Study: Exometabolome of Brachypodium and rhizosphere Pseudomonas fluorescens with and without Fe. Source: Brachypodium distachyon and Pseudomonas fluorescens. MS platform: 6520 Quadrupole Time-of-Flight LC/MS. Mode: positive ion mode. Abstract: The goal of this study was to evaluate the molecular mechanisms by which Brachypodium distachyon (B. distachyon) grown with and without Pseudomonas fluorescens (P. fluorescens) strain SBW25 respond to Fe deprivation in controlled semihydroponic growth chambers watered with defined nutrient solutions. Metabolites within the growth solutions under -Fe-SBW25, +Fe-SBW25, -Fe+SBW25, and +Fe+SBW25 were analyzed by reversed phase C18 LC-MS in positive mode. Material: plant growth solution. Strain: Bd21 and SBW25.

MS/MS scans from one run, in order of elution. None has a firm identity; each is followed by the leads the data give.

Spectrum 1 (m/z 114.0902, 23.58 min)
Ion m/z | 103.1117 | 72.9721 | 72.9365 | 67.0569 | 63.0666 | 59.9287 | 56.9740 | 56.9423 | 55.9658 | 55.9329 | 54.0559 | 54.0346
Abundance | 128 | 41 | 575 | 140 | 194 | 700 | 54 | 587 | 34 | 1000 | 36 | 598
Ion formula probably C6H12NO+. This scan alone may not settle the call. Some main peaks are unassigned, so the spectrum may be mixed.

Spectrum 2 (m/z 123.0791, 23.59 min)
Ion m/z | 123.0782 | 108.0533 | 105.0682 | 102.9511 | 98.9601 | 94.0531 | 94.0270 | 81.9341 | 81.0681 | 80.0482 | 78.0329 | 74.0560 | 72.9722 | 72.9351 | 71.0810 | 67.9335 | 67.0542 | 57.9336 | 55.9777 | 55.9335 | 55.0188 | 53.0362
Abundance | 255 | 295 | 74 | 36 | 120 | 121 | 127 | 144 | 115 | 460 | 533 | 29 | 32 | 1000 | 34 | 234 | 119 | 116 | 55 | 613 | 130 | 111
Ion formula probably C8H11O+. Some main peaks are unassigned, so the spectrum may be mixed.

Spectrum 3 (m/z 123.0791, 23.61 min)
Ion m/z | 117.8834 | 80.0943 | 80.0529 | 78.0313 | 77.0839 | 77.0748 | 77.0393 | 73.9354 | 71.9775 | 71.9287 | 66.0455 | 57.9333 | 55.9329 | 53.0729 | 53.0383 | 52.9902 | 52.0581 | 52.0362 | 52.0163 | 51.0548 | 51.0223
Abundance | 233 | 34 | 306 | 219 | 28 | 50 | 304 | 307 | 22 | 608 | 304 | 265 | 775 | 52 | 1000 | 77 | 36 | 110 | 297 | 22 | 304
C8H11O+; most likely C8H10O as [M+H]+. No structure assigned. Some main peaks are unassigned, so the spectrum may be mixed.

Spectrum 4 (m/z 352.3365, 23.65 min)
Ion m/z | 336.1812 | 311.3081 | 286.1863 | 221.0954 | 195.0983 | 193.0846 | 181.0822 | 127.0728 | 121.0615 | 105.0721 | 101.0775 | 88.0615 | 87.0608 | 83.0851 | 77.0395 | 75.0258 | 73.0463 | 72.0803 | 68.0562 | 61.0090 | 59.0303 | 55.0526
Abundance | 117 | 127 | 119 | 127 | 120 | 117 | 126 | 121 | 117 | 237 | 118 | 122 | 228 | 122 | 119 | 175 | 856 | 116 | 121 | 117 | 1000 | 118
Low-mass fragments fit 83.0851 C6H11+, 72.0803 C4H10N+. No formula scored well. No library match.

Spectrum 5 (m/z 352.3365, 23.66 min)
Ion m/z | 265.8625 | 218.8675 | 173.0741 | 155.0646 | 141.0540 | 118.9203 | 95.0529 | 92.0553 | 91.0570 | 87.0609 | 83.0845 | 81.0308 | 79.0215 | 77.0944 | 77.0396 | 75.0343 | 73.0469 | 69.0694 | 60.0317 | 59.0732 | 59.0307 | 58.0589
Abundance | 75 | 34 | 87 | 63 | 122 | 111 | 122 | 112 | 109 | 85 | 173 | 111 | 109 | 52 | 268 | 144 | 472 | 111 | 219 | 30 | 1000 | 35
Low-mass fragments fit 141.0540 C7H9O3+, 83.0845 C6H11+, 69.0694 C5H9+. No formula scored well. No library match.

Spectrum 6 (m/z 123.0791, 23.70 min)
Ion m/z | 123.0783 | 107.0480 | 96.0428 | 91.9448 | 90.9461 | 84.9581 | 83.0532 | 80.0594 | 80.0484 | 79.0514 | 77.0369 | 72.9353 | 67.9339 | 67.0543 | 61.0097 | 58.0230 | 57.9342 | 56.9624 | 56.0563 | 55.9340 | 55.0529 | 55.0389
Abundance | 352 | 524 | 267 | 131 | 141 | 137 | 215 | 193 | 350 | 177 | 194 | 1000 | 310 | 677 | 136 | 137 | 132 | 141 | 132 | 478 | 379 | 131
Ion formula probably C8H11O+. Some main peaks are unassigned, so the spectrum may be mixed.

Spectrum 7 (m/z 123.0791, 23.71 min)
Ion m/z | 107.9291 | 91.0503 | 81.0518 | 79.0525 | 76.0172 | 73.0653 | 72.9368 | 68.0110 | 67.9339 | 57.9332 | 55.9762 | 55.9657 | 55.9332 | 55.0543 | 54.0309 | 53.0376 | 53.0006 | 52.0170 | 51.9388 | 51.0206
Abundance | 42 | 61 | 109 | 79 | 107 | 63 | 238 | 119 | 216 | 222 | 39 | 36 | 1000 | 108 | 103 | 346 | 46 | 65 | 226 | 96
Ion formula probably C8H11O+. This scan alone may not settle the call. Some main peaks are unassigned, so the spectrum may be mixed.

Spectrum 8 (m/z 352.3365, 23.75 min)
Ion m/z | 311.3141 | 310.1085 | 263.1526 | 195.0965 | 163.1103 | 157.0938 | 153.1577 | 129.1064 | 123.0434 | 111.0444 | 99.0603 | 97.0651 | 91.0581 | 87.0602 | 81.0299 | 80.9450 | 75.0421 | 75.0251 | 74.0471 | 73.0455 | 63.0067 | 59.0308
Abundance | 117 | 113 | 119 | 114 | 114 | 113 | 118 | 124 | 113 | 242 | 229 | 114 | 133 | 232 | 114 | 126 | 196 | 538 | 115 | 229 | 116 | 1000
Low-mass fragments fit 123.0434 C7H7O2+. No formula scored well. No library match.

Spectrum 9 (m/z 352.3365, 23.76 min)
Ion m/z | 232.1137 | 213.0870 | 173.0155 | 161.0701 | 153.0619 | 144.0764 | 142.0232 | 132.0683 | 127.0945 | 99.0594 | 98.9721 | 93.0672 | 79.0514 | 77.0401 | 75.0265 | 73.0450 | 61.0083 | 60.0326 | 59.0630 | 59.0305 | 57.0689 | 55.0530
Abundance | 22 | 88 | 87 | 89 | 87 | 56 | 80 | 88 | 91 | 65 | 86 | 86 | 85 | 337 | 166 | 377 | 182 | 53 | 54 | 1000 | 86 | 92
Low-mass fragments fit 57.0689 C4H9+, 55.0530 C4H7+. No formula scored well. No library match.

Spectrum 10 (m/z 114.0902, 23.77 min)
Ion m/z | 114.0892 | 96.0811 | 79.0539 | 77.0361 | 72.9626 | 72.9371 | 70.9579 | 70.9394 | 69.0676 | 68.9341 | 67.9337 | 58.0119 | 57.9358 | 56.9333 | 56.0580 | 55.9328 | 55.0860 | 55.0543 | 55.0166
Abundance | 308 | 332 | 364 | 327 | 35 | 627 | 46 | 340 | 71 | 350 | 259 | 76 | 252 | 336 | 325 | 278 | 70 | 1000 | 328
Ion formula C6H12NO+; adduct and structure open. This scan alone may not settle the call. Some main peaks are unassigned, so the spectrum may be mixed.

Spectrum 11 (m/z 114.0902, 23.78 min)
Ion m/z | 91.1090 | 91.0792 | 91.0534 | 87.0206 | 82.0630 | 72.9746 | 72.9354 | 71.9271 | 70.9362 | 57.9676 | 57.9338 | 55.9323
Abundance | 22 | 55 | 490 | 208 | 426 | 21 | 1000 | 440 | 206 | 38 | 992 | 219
Ion formula probably C6H12NO+. Some main peaks are unassigned, so the spectrum may be mixed.

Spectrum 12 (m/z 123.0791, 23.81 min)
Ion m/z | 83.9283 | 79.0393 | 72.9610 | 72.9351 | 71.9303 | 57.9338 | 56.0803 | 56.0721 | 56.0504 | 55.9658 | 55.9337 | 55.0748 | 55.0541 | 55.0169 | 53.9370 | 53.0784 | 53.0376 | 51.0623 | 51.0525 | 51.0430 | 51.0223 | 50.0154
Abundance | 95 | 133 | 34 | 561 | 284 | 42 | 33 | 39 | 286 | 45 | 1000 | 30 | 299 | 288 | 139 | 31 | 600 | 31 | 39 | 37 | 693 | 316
C8H11O+; most likely C8H10O as [M+H]+. No structure assigned. Some main peaks are unassigned, so the spectrum may be mixed.

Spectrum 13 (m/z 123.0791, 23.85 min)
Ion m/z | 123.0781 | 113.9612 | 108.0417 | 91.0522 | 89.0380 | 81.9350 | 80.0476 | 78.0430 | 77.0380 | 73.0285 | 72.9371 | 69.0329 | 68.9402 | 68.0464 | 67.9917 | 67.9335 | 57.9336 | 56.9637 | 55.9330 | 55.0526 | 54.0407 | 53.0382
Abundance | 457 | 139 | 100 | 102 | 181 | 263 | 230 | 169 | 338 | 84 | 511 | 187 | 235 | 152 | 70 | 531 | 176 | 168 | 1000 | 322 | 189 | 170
Ion formula probably C8H11O+. Some main peaks are unassigned, so the spectrum may be mixed.

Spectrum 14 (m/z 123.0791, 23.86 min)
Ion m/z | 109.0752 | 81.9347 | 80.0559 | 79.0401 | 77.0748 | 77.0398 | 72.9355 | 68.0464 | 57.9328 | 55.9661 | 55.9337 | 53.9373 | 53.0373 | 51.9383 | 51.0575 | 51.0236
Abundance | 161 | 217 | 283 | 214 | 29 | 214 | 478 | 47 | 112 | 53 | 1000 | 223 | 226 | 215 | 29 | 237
Ion formula probably C8H11O+. This scan alone may not settle the call. Some main peaks are unassigned, so the spectrum may be mixed.

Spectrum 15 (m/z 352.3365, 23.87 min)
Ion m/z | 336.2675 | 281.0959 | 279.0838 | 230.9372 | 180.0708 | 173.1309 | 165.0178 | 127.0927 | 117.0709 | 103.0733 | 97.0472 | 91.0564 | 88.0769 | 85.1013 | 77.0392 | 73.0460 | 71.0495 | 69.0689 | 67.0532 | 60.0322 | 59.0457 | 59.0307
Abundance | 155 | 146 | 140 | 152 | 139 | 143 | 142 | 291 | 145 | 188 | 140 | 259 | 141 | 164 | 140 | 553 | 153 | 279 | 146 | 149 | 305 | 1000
Low-mass fragments fit 85.1013 C6H13+, 71.0495 C4H7O+, 69.0689 C5H9+, 67.0532 C5H7+. No formula scored well. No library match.
